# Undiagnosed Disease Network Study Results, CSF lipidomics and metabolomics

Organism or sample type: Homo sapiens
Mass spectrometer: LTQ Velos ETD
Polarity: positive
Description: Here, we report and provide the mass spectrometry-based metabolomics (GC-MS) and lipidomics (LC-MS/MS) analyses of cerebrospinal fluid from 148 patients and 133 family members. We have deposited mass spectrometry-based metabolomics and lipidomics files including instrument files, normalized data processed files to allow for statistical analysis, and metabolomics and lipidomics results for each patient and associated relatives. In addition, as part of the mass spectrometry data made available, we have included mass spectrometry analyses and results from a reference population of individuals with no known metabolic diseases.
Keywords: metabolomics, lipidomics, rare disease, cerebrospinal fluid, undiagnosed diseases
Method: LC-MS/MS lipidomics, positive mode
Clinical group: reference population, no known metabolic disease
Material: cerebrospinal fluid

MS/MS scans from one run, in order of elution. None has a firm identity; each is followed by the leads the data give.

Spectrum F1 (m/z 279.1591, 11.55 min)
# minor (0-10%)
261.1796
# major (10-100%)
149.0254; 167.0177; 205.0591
Ion formula probably C16H23O4+. Much of the strong signal is not assigned to this ion.

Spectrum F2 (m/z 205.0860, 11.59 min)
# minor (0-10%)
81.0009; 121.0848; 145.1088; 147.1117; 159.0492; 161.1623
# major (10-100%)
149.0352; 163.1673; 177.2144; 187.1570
Ion formula probably C12H13O3+. A better scan would help confirm this. Much of the strong signal is not assigned to this ion.

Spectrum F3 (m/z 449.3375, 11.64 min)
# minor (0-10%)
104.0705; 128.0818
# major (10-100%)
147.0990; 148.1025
Ion formula probably C26H45N2O4+. A better scan would help confirm this. Much of the strong signal is not assigned to this ion.

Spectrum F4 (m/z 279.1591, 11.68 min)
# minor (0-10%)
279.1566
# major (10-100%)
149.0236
Ion C16H23O4+, likely [M+H]+ of C16H22O4; structure open. (p = 0.81).
Peak assignments: m/z 149.0236 C8H5O3+ | m/z 279.1566 C16H23O4+ (precursor)
Candidates for C16H22O4 [M+H]+, with the chance of each: 34% Dibutyl phthalate, CCCCOC(=O)c1ccccc1C(=O)OCCCC | 7% Diisobutyl phthalate, CC(C)COC(=O)c1ccccc1C(=O)OCC(C)C | 5% Octyl hydrogen phthalate, CCCCCCCCOC(=O)c1ccccc1C(=O)O | 54% something else

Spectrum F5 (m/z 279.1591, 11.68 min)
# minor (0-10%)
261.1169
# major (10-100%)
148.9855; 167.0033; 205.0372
Ion formula probably C16H23O4+. Much of the strong signal is not assigned to this ion.

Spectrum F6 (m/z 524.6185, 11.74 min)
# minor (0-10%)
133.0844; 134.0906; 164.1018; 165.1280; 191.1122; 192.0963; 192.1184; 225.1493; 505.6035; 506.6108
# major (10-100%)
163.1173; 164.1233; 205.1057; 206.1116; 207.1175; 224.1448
Reads as inorganic or metal-containing ion. A better scan would help confirm this. (p = 0.78)

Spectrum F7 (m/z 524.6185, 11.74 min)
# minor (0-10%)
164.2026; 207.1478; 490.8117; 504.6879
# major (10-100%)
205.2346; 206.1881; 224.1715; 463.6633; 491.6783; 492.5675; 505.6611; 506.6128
Reads as inorganic or metal-containing ion. A better scan would help confirm this. (p = 0.78)

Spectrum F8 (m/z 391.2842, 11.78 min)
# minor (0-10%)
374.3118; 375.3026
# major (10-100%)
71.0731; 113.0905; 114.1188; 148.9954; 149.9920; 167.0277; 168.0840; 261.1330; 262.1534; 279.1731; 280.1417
Ion formula probably C24H39O4+. A better scan would help confirm this. Much of the strong signal is not assigned to this ion.

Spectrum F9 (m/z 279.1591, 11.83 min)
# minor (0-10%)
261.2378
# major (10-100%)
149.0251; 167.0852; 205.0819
[M+H]+ of C16H22O4; a weak lead is Dibutyl phthalate, CCCCOC(=O)c1ccccc1C(=O)OCCCC or something close to it. Much of the strong signal is not assigned to this ion.

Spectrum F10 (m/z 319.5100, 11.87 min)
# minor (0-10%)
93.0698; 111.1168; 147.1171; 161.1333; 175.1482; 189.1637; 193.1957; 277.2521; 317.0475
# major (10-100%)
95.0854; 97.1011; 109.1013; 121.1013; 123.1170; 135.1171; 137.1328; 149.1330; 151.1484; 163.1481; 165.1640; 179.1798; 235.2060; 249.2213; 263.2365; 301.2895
By mass alone: 111.1168 C8H15+, 109.1013 C8H13+, 97.1011 C7H13+, 95.0854 C7H11+, 93.0698 C7H9+.

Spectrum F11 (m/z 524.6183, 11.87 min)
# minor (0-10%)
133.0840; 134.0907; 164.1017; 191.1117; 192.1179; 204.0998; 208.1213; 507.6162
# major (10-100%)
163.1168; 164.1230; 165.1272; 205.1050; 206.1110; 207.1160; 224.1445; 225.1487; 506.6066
Reads as inorganic or metal-containing ion. A better scan would help confirm this. (p = 0.78)

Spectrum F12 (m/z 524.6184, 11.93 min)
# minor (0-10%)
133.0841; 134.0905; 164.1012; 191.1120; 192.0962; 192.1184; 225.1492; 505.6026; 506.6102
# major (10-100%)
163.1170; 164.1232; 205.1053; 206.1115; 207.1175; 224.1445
Reads as inorganic or metal-containing ion. A better scan would help confirm this. (p = 0.77)

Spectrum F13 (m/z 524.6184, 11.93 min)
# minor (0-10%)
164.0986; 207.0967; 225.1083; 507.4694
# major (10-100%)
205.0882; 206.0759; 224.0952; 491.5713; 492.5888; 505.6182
Reads as inorganic or metal-containing ion. A better scan would help confirm this. (p = 0.77)

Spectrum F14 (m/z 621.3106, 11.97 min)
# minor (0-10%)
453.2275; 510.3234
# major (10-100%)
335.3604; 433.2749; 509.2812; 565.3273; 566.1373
The ion is C33H51O7P2+. A better scan would help confirm this.

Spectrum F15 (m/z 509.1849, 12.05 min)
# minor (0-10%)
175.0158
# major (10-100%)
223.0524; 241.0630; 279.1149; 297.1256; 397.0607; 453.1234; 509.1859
Reads as metal adduct ion. (p = 0.66)

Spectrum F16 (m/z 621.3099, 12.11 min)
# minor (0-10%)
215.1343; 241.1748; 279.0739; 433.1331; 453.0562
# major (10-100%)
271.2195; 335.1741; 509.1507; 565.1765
The ion is C33H51O7P2+. A better scan would help confirm this. Much of the strong signal is not assigned to this ion.

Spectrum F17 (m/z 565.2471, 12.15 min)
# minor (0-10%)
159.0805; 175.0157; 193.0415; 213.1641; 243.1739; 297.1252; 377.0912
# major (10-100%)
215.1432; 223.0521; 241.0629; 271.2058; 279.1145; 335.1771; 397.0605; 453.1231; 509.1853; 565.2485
Ion formula probably C29H43O7P2+. (p = 0.58).
Peak assignments: m/z 159.0805 C11H11O+ | m/z 213.1641 C16H21+ | m/z 215.1432 C15H19O+ | m/z 223.0521 C11H12O3P+ | m/z 241.0629 C11H14O4P+ | m/z 243.1739 C17H23O+ | m/z 271.2058 C19H27O+ | m/z 279.1145 C15H20O3P+ | m/z 297.1252 C15H22O4P+ | m/z 335.1771 C19H28O3P+ | m/z 377.0912 C15H23O7P2+ | m/z 397.0605 C17H19O7P2+ | m/z 453.1231 C21H27O7P2+ | m/z 509.1853 C25H35O7P2+ loss of C4H8 | m/z 565.2485 C29H43O7P2+ (precursor)

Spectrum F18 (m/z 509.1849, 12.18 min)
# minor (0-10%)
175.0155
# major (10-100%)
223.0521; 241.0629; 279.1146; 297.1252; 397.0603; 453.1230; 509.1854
Reads as metal adduct ion. (p = 0.66)

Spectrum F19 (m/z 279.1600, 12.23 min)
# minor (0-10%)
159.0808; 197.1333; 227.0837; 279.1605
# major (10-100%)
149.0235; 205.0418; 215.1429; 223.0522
[M+H]+ of C16H22O4; a weak lead is Dibutyl phthalate, CCCCOC(=O)c1ccccc1C(=O)OCCCC or something close to it. (p = 0.52).
Peak assignments: m/z 149.0235 C8H5O3+ | m/z 159.0808 C11H11O+ | m/z 197.1333 C15H17+ loss of CH6O4 | m/z 215.1429 C15H19O+ loss of CH2O2 + H2O | m/z 279.1605 C16H23O4+ (precursor)
Candidates for C16H22O4 [M+H]+, with the chance of each: 52% Dibutyl phthalate, CCCCOC(=O)c1ccccc1C(=O)OCCCC | 9% Diisobutyl phthalate, CC(C)COC(=O)c1ccccc1C(=O)OCC(C)C | 4% Octyl hydrogen phthalate, CCCCCCCCOC(=O)c1ccccc1C(=O)O | 35% something else
